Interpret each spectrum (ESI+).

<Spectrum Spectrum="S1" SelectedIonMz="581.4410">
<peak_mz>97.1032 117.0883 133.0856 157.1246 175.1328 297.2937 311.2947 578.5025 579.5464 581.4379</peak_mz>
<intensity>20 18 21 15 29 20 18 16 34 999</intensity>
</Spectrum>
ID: Best ion formula, uncertain: C32H62NaO7+. This scan alone may not settle the call. tR 549 s.

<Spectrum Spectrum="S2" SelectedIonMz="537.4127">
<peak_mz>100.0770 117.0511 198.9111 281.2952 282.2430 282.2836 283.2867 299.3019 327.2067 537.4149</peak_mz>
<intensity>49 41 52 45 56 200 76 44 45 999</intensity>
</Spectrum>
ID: Best ion formula, uncertain: C30H58NaO6+. Another ion of the same compound would help confirm this. tR 556 s.

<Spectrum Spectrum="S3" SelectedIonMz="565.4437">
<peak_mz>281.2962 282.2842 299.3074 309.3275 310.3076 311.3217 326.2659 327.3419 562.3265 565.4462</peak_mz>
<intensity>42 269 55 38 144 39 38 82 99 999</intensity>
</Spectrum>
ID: Best ion formula, uncertain: C32H62NaO6+. Another ion of the same compound would help confirm this. tR 584 s.

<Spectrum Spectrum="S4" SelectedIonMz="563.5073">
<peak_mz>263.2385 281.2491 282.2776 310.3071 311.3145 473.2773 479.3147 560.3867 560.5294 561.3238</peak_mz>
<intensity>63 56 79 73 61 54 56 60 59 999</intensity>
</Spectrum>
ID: Ion formula C36H67O4+; adduct and structure open. This scan alone may not settle the call. Some main peaks are unassigned, so the spectrum may be mixed. tR 617 s.

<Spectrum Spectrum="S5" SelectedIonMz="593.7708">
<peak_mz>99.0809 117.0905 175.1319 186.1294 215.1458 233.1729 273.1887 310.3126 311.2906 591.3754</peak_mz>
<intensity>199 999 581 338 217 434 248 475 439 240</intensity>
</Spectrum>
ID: Small ions: 99.0809 C6H11O+. Formula: undetermined. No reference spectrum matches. tR 551 s.

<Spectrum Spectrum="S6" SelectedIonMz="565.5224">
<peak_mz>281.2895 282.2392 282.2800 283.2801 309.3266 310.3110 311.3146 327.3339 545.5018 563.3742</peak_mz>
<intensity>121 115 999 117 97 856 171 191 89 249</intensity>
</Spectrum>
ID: Best ion formula, uncertain: C36H69O4+. This scan alone may not settle the call. Some main peaks are unassigned, so the spectrum may be mixed. tR 573 s.

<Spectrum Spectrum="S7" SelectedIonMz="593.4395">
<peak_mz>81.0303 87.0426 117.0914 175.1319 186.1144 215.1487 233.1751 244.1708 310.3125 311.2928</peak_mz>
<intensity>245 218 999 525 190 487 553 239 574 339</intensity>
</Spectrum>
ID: A weak lead: HexCer 24:1;O3, C30H57NO9, [M+NH4]+. This scan alone may not settle the call. tR 550 s.
Annotated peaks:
- 117.0914: C6H13O2+
- 175.1319: C9H19O3+
- 186.1144: C12H14N2+•
- 233.1751: C12H25O4+
- 311.2928: C20H39O2+

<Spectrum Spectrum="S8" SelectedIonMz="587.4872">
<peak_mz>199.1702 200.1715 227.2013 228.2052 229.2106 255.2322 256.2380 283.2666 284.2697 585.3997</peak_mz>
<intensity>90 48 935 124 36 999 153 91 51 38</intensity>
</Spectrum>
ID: Best ion formula, uncertain: C34H67O7+. This scan alone may not settle the call. tR 579 s.
Annotated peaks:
- 227.2013: C14H27O2+
- 255.2322: C16H31O2+

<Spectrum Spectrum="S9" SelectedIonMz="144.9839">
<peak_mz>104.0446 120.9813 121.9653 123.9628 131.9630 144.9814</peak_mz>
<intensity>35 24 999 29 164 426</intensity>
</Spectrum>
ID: Best ion formula, uncertain: C5H2N2NaS+. This scan alone may not settle the call. Some main peaks are unassigned, so the spectrum may be mixed. tR 587 s.

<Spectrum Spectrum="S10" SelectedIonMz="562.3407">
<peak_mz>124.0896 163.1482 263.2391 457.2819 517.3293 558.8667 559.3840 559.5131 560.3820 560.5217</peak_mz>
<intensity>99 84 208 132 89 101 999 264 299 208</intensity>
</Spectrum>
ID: Small ions: 163.1482 C12H19+. Formula: undetermined. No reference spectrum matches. tR 616 s.

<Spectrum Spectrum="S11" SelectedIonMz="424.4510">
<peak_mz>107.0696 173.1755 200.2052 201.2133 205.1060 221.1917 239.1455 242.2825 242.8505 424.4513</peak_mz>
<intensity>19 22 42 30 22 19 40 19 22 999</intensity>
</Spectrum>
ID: Best ion formula, uncertain: C28H58NO+. This scan alone may not settle the call. tR 598 s.

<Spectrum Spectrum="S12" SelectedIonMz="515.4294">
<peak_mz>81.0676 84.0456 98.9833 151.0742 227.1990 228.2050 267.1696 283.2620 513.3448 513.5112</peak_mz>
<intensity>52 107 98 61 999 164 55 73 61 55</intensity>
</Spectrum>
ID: Likely formula C30H58O6 ([M+H]+, ion C30H59O6+). This scan alone may not settle the call. tR 556 s.
Annotated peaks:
- 151.0742: C9H11O2+
- 227.1990: C14H27O2+
- 283.2620: C18H35O2+
Candidates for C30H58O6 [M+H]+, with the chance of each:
- 2-[2-(2-dodecanoyloxyethoxy)ethoxy]ethyl dodecanoate, CCCCCCCCCCCC(=O)OCCOCCOCCOC(=O)CCCCCCCCCCC (41%)
- not listed (59%)

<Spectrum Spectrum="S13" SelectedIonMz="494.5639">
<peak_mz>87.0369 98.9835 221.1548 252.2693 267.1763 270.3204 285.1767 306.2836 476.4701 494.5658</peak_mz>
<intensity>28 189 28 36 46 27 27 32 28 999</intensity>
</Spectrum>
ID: Best ion formula, uncertain: C34H72N+. This scan alone may not settle the call. tR 558 s.

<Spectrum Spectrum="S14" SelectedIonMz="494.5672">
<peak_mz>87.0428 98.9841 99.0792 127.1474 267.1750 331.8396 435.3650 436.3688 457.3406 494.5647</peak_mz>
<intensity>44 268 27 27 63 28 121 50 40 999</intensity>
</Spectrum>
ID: Best ion formula, uncertain: C34H72N+. This scan alone may not settle the call. tR 602 s.

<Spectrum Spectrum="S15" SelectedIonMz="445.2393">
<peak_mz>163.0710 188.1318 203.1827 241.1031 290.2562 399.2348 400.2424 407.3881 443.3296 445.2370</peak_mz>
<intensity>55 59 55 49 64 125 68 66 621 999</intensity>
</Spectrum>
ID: Best ion formula, uncertain: C27H30FN4O+. This scan alone may not settle the call. tR 574 s.

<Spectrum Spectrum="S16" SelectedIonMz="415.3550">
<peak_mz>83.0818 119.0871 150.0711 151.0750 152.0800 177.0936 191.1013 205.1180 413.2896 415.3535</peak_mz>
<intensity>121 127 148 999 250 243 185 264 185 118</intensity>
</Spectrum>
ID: Best ion formula, uncertain: C28H47O2+. This scan alone may not settle the call. Some main peaks are unassigned, so the spectrum may be mixed. tR 566 s.

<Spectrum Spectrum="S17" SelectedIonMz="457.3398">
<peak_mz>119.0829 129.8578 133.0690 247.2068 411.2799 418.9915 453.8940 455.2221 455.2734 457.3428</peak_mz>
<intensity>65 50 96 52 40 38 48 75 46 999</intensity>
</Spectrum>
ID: Best ion formula, uncertain: C24H51NaO4P+. Another ion of the same compound would help confirm this. tR 599 s.

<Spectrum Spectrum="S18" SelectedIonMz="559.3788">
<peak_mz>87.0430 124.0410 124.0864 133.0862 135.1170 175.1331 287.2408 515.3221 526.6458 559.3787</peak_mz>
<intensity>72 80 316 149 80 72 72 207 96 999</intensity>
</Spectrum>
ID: Small ions: 135.1170 C10H15+, 87.0430 C4H7O2+. Formula: undetermined. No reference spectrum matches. tR 608 s.

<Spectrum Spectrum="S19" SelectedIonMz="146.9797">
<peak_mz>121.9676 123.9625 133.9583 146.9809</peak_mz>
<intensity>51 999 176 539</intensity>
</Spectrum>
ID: Likely inorganic or metal-containing ion. tR 601 s.

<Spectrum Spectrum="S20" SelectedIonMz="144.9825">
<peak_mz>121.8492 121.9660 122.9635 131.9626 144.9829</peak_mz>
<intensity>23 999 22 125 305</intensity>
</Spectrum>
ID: Likely inorganic or metal-containing ion. tR 612 s.

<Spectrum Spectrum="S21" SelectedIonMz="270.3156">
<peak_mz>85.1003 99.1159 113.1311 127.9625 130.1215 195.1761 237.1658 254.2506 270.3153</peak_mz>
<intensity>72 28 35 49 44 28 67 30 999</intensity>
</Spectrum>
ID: Ion formula C18H40N+; adduct and structure open. tR 584 s.

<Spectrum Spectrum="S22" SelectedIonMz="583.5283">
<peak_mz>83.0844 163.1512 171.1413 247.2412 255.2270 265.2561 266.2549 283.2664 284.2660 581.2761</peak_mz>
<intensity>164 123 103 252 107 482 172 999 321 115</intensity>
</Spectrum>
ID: Best ion formula, uncertain: C36H71O5+. Some main peaks are unassigned, so the spectrum may be mixed. tR 572 s.

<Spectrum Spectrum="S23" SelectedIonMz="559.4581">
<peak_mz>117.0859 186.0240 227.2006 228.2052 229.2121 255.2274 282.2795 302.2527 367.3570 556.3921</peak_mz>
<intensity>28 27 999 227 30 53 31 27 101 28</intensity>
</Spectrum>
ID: Ion formula C32H63O7+; adduct and structure open. This scan alone may not settle the call. tR 550 s.
Annotated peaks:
- 227.2006: C14H27O2+
- 367.3570: C24H47O2+
Candidates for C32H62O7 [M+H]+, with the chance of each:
- CCCCCCCCCCCC(=O)OCCOCCOCCOCCOC(=O)CCCCCCCCCCC (16%)
- not listed (84%)

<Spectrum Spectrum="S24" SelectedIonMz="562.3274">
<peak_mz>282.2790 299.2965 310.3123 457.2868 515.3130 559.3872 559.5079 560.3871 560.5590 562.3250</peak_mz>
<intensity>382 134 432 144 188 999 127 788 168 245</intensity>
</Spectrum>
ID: Formula: undetermined. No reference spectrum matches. tR 591 s.

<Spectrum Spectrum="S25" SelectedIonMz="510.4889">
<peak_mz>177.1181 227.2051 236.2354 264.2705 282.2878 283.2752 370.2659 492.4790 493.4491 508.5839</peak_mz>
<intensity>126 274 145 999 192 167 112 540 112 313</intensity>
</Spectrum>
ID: Best ion formula, uncertain: C32H64NO3+. This scan alone may not settle the call. tR 558 s.

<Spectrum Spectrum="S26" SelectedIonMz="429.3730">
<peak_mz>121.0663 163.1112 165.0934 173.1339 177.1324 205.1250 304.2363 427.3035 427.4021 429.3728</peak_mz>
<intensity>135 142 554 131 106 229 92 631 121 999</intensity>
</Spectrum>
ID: Best ion formula, uncertain: C29H49O2+. tR 581 s.

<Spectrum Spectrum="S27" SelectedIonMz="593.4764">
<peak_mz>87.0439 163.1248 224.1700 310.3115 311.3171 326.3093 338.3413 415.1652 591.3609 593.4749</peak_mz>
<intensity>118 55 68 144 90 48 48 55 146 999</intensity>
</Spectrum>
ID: Best ion formula, uncertain: C36H65O6+. This scan alone may not settle the call. tR 613 s.

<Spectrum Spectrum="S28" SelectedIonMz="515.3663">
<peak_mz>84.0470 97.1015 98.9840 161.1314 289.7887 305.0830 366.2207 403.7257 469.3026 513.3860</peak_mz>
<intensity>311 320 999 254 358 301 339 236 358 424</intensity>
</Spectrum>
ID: Small ions: 161.1314 C12H17+, 97.1015 C7H13+. Formula: undetermined. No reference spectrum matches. tR 585 s.

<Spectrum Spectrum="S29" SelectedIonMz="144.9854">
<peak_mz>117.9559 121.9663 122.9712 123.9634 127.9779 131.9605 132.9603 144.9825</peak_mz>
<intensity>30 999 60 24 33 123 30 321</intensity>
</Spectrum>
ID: Best ion formula, uncertain: C5H2N2NaS+. Some main peaks are unassigned, so the spectrum may be mixed. tR 620 s.

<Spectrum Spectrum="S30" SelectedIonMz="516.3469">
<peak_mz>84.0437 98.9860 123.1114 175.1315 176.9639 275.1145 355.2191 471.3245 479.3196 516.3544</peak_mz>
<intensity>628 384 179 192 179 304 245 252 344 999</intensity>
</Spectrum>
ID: Neutral losses: CH3NO to 471.3245. Small ions: 84.0437 C4H6NO+. Formula: undetermined. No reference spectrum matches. tR 601 s.

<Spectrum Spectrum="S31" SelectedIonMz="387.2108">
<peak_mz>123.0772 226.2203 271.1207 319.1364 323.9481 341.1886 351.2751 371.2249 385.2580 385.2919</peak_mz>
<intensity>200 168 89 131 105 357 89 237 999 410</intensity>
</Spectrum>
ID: Best ion formula, uncertain: C22H31N2O2S+. This scan alone may not settle the call. tR 619 s.

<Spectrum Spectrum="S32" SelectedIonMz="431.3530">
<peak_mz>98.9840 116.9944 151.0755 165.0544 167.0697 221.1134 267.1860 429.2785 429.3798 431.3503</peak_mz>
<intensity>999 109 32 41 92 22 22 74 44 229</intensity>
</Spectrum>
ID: Ion formula C28H47O3+; adduct and structure open. This scan alone may not settle the call. Some main peaks are unassigned, so the spectrum may be mixed. tR 553 s.

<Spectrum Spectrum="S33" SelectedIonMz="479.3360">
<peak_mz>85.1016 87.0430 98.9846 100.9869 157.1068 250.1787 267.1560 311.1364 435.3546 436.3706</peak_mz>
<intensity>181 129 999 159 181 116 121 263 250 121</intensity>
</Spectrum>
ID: Best ion formula, uncertain: C26H48NaO6+. This scan alone may not settle the call. tR 600 s.
Annotated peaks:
- 85.1016: C6H13+
- 87.0430: C4H7O2+
- 267.1560: C13H24NaO4+

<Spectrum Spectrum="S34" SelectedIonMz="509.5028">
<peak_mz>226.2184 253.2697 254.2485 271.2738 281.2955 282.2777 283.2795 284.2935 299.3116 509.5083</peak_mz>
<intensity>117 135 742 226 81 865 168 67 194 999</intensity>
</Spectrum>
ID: Formula candidates: C32H65N2O2+ 0.24. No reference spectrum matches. tR 580 s.

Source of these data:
Organism: Homo sapiens
Instrument: maXis
Study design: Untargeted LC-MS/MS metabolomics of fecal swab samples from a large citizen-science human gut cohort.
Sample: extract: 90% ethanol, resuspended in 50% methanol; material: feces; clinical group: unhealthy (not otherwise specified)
Study: AmericanGut3K dataset
MassIVE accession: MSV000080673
